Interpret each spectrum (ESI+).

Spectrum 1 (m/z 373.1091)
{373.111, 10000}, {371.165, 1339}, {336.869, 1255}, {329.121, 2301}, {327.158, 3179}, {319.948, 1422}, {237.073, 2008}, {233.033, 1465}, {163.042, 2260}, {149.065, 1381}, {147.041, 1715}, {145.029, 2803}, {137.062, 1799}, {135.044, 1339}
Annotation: Best ion formula, uncertain: C14H22NaO10+. A better scan would help confirm this. Elutes at 1.3 min.

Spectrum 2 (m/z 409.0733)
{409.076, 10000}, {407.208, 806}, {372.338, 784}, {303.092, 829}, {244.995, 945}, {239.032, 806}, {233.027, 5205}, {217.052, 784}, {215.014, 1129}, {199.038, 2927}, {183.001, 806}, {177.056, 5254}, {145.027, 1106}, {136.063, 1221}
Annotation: Formula candidates: C14H21N2O8S2+, score 0.18. Elutes at 1.4 min.

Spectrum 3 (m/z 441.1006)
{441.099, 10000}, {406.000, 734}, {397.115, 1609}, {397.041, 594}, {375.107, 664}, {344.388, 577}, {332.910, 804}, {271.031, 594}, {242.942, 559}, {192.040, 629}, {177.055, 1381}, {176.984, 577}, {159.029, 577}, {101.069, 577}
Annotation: Best ion formula, uncertain: C17H22NaO12+. A better scan would help confirm this. Elutes at 1.4 min.

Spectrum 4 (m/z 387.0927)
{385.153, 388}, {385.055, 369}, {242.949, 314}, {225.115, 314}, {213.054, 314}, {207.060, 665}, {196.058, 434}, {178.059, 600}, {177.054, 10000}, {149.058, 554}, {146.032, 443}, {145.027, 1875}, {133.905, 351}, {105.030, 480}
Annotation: Ion C16H19O11+, likely [M+H]+ of C16H18O11; structure open. A better scan would help confirm this. Confidence 0.92. Elutes at 1.5 min.
Peaks:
- 177.054 C10H9O3+
- 145.027 C9H5O2+
Ranked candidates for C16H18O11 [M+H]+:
- 0.26 O-Feruloylgalactaric acid, COc1cc(C=CC(=O)OC(C(=O)O)C(O)C(O)C(O)C(=O)O)ccc1O
- 0.74 other

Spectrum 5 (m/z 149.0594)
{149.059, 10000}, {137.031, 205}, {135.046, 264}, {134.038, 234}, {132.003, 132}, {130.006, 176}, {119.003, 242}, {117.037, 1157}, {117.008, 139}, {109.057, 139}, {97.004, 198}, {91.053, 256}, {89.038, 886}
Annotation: Best ion formula, uncertain: C9H9O2+. A better scan would help confirm this. Elutes at 1.5 min.

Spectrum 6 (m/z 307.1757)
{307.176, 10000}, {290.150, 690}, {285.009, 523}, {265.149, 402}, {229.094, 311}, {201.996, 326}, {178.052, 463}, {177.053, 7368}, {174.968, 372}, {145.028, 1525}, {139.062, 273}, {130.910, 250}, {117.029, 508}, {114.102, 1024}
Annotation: Tentatively Feruloyl agmatine, COc1cc(C=CC(=O)NCCCCNC(=N)N)ccc1O or a related isomer (C15H22N4O3, [M+H]+). Confidence 0.58. Elutes at 1.5 min.
Peaks:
- 307.176 C15H23N4O3+ (precursor)
- 290.150 C15H20N3O3+ (loss of NH3)
- 145.028 C9H5O2+
- 117.029 C3H5N2O3+
- 114.102 C5H12N3+
Ranked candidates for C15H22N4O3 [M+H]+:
- 0.43 Feruloyl agmatine, COc1cc(C=CC(=O)NCCCCNC(=N)N)ccc1O
- 0.57 other

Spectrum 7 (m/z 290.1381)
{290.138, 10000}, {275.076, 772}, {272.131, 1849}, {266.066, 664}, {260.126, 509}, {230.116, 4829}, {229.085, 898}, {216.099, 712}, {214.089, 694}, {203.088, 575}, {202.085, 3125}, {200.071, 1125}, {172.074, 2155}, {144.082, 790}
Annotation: Ion C16H20NO4+, likely [M+H]+ of C16H19NO4; structure open. A better scan would help confirm this. Confidence 0.75. Elutes at 1.5 min.
Peaks:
- 290.138 C16H20NO4+ (precursor)
- 260.126 C15H18NO3+ (loss of CH2O)
- 230.116 C14H16NO2+ (loss of C2H4O2)
- 229.085 C14H13O3+ (loss of C2H7NO)
- 202.085 C12H12NO2+ (loss of C4H8O2)
- 200.071 C12H10NO2+ (loss of C4H10O2)
- 172.074 C11H10NO+

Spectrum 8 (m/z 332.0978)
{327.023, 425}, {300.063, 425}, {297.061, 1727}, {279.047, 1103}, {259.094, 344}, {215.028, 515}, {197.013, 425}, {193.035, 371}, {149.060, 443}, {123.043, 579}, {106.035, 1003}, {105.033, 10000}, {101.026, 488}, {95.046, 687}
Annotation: Ion C13H18NO9+, likely [M+NH4]+ of C13H14O9; structure open. A better scan would help confirm this. Confidence 0.93. Elutes at 1.6 min.
Peaks:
- 297.061 C13H13O8+ (loss of H2O + NH3)
- 149.060 C9H9O2+
- 123.043 C7H7O2+
- 105.033 C7H5O+
Ranked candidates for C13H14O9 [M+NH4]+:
- 0.45 2-benzoyloxy-3,4,5-trihydroxyhexanedioic acid, O=C(OC(C(=O)O)C(O)C(O)C(O)C(=O)O)c1ccccc1
- 0.04 O=C(OC(C(O)C(=O)O)C(O)C(O)C(=O)O)c1ccccc1 (in silico)
- 0.51 other

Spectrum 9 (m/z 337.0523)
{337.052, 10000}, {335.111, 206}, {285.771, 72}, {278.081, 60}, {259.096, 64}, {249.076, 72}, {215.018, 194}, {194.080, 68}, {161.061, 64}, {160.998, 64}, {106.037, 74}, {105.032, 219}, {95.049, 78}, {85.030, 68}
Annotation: Composition C13H14NaO9+; not identified further. Another ion of the same compound would help confirm this. Elutes at 1.6 min.

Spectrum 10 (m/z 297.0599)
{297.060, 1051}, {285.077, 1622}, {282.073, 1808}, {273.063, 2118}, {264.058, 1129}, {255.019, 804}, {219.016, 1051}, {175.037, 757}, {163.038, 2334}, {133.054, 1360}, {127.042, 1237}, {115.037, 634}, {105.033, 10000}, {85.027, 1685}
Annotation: Ion C13H13O8+, likely [M+H]+ of C13H12O8; structure open. A better scan would help confirm this. Confidence 0.75. Elutes at 1.6 min.
Peaks:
- 297.060 C13H13O8+ (precursor)
- 163.038 C9H7O3+
- 105.033 C7H5O+
- 85.027 C4H5O2+

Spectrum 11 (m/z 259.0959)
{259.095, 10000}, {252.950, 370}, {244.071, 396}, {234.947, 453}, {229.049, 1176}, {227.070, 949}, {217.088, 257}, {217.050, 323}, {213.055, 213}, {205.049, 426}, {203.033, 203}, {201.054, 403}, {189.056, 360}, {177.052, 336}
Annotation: Ion C15H15O4+, likely [M+H]+ of C15H14O4; structure open. Confidence 0.85. Elutes at 1.7 min.
Peaks:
- 259.095 C15H15O4+ (precursor)
- 229.049 C13H9O4+ (loss of C2H6)
- 227.070 C14H11O3+ (loss of CH4O)
- 217.050 C12H9O4+ (loss of C3H6)
- 213.055 C13H9O3+ (loss of C2H6O)
- 205.049 C11H9O4+ (loss of C4H6)
- 203.033 C11H7O4+ (loss of C4H8)
- 201.054 C12H9O3+ (loss of C3H6O)
- 189.056 C11H9O3+ (loss of C4H6O)
Ranked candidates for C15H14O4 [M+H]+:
- 0.24 Xanthoxyletin, COc1c2c(cc3oc(=O)ccc13)OC(C)(C)C=C2
- 0.07 5-Methoxyseselin, COc1cc2c(c3oc(=O)ccc13)C=CC(C)(C)O2
- 0.69 other

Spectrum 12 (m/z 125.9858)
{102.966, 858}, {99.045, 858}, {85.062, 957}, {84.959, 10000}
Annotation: Probably not a sample metabolite as such: calcium adduct ion, CaC3H4NO2+. A better scan would help confirm this. Confidence 0.87. Elutes at 1.7 min.

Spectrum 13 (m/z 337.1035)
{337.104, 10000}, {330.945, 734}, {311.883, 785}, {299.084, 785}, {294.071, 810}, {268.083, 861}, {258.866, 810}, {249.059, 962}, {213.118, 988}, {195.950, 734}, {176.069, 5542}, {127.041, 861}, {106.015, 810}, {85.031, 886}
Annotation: Best ion formula, uncertain: C18H18NaO5+. A better scan would help confirm this. Elutes at 1.7 min.

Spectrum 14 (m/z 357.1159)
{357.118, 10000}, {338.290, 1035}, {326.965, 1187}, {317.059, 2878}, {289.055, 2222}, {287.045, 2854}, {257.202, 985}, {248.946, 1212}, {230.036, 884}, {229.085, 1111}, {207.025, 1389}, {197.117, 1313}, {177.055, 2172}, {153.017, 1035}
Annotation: Best ion formula, uncertain: C16H21O9+. A better scan would help confirm this. Elutes at 1.8 min.

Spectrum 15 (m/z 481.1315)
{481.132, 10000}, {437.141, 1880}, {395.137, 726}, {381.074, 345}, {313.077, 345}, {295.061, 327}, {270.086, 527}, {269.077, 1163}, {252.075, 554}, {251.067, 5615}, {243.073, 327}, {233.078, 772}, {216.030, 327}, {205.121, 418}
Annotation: Best ion formula, uncertain: C22H25O12+. A better scan would help confirm this. Elutes at 1.8 min.

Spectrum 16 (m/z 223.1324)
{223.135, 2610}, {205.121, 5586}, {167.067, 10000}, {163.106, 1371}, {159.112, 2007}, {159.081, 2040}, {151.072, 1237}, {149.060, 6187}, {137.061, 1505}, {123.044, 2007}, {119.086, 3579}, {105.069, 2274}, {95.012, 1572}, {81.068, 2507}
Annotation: Composition C13H19O3+; not identified further. Confidence 0.94. Elutes at 1.8 min.
Peaks:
- 205.121 C13H17O2+ (loss of H2O)
- 159.081 C11H11O+ (loss of C2H8O2)
- 149.060 C9H9O2+ (loss of C4H10O)
- 123.044 C7H7O2+
- 119.086 C9H11+
- 105.069 C8H9+
- 95.012 C5H3O2+

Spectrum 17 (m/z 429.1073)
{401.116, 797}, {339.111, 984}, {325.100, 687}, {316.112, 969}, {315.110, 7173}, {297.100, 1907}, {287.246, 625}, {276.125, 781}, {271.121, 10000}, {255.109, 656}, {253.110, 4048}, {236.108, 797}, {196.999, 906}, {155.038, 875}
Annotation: Formula candidates: C16H21N4O8S+, score 0.10. Elutes at 1.8 min.

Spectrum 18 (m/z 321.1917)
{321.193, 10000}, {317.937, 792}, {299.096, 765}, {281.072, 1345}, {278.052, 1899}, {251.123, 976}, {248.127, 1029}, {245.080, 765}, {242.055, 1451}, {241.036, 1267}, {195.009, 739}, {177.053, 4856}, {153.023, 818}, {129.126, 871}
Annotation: Best ion formula, uncertain: C16H25N4O3+. A better scan would help confirm this. Elutes at 1.9 min.

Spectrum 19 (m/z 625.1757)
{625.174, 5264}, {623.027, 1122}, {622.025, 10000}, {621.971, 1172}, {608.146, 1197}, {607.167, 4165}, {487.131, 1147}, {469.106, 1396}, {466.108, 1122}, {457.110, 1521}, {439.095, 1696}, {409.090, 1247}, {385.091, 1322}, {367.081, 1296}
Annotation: Best ion formula, uncertain: C28H33O16+. Elutes at 1.9 min.

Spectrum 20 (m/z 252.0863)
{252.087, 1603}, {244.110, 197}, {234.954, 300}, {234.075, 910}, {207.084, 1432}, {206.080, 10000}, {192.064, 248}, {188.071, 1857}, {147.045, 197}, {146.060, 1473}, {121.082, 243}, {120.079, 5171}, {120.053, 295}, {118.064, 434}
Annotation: [M+H]+ of C12H13NO5, probably n-carboxyacetyl-d-phenylalanine, O=C(O)CC(=O)NC(Cc1ccccc1)C(=O)O. Likely class: Carboxylic acids and derivatives. Confidence 0.73. Elutes at 2.0 min.
Peaks:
- 252.087 C12H14NO5+ (precursor)
- 234.075 C12H12NO4+ (loss of H2O)
- 206.080 C11H12NO3+ (loss of CH2O2)
- 188.071 C11H10NO2+ (loss of CH2O2 + H2O)
- 146.060 C9H8NO+
- 120.079 C8H10N+ phenylalanine immonium
- 118.064 C8H8N+
Ranked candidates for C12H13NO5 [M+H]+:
- 0.73 n-carboxyacetyl-d-phenylalanine, O=C(O)CC(=O)NC(Cc1ccccc1)C(=O)O
- 0.27 other

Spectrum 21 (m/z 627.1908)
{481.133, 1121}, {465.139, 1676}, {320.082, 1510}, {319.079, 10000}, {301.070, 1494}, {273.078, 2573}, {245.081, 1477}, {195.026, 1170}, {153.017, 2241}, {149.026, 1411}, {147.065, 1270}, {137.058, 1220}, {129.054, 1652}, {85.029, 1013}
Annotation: Tentatively COc1cc(C2Oc3cc(O)cc(O)c3C(=O)C2OC2OC(COC3OC(C)C(O)C(O)C3O)C(O)C(O)C2O)ccc1O or a related isomer (C28H34O16, [M+H]+). Likely class: Flavonoids. Confidence 0.52. Elutes at 2.0 min.
Peaks:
- 481.133 C22H25O12+
- 465.139 C22H25O11+
- 319.079 C16H15O7+
- 301.070 C16H13O6+
- 245.081 C14H13O4+
- 153.017 C7H5O4+
- 147.065 C6H11O4+
- 129.054 C6H9O3+
- 85.029 C4H5O2+
Ranked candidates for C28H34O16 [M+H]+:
- 0.08 COc1cc(C2Oc3cc(O)cc(O)c3C(=O)C2OC2OC(COC3OC(C)C(O)C(O)C3O)C(O)C(O)C2O)ccc1O
- 0.07 COc1ccc(C2Oc3cc(OC4OC(CO)C(O)C(O)C4OC4OC(C)C(O)C(O)C4O)cc(O)c3C(=O)C2O)cc1O
- 0.85 other

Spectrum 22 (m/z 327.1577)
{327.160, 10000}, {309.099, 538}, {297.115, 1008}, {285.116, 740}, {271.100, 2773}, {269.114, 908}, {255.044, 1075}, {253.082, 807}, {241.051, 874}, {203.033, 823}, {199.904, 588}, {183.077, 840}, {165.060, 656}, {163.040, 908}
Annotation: Best ion formula, uncertain: C20H23O4+. A better scan would help confirm this. Elutes at 2.0 min.

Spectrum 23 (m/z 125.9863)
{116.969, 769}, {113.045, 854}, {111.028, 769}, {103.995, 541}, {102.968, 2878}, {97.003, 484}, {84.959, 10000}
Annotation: Reads as inorganic or metal-containing ion. Confidence 0.80. Elutes at 2.1 min.

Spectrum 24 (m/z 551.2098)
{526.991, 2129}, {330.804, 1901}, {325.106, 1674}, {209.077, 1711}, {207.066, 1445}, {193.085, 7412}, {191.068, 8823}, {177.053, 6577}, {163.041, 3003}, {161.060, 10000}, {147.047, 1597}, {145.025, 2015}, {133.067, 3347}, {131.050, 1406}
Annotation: Best ion formula, uncertain: C27H35O12+. Some main peaks are unassigned, so the spectrum may be mixed. Elutes at 2.1 min.

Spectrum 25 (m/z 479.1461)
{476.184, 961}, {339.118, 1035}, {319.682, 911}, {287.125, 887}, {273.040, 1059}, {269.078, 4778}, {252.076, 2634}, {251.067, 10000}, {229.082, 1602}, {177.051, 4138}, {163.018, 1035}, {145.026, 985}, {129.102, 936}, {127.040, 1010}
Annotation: Best ion formula, uncertain: C28H24NaO6+. A better scan would help confirm this. Confidence 0.89. Elutes at 2.1 min.
Peaks:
- 273.040 C14H9O6+
- 251.067 C14H12NaO3+
- 229.082 C12H14NaO3+
- 177.051 C8H10NaO3+
- 145.026 C7H6NaO2+
- 127.040 C6H7O3+

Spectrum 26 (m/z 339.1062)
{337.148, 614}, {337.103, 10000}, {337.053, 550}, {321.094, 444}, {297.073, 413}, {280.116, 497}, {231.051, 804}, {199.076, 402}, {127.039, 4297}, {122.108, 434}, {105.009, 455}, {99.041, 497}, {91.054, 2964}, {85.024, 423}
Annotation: Composition C16H19O8+; not identified further. A better scan would help confirm this. Some main peaks are unassigned, so the spectrum may be mixed. Elutes at 2.2 min.

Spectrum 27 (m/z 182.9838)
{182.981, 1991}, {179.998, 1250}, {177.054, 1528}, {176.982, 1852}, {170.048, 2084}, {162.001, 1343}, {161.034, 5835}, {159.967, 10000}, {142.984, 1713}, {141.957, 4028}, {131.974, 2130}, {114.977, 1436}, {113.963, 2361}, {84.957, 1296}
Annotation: Reads as inorganic or metal-containing ion. A better scan would help confirm this. Confidence 0.77. Elutes at 2.2 min.

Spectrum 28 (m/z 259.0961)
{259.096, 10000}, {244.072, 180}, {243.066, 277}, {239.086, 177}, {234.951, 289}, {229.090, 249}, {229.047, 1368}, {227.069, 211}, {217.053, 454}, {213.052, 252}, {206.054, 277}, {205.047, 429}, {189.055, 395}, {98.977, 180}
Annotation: Composition C15H15O4+; not identified further. Elutes at 2.3 min.

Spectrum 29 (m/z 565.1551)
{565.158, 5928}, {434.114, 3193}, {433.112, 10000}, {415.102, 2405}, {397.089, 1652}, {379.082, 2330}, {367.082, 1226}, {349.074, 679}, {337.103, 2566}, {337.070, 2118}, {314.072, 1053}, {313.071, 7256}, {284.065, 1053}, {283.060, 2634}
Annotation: Tentatively O=c1cc(-c2ccc(O)cc2)oc2c(C3OC(CO)C(O)C(O)C3OC3OC(CO)C(O)C3O)c(O)cc(O)c12 or a related isomer (C26H28O14, [M+H]+). Likely class: Flavonoids. Confidence 0.52. Elutes at 2.3 min.
Peaks:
- 565.158 C26H29O14+ (precursor)
- 433.112 C21H21O10+
- 415.102 C21H19O9+
- 397.089 C21H17O8+
- 367.082 C20H15O7+
- 349.074 C13H17O11+
- 337.070 C19H13O6+
- 313.071 C17H13O6+
- 283.060 C16H11O5+
Ranked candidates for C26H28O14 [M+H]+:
- 0.10 Isovitexin 2''-O-arabinoside, O=c1cc(-c2ccc(O)cc2)oc2cc(O)c(C3OC(CO)C(O)C(O)C3OC3OCC(O)C(O)C3O)c(O)c12
- 0.06 O=c1cc(-c2ccc(O)cc2)oc2c(C3OC(CO)C(O)C(O)C3OC3OCC(O)C(O)C3O)c(O)cc(O)c12
- 0.04 O=c1cc(-c2ccc(O)cc2)oc2c(C3OC(CO)C(O)C(O)C3OC3OC(CO)C(O)C3O)c(O)cc(O)c12
- 0.80 other

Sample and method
Organism or sample type: Citrus sinensis
MS platform: maXis 4G
Preparation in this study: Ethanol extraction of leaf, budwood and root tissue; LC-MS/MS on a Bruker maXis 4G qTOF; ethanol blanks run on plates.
Disease rating: 4.5
Strain: Ruby Red scion
Setting: orchard grove
Health: Sick
Genotype: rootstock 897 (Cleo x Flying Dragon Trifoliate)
Material: Budwood
Extract: ethanol
Dataset: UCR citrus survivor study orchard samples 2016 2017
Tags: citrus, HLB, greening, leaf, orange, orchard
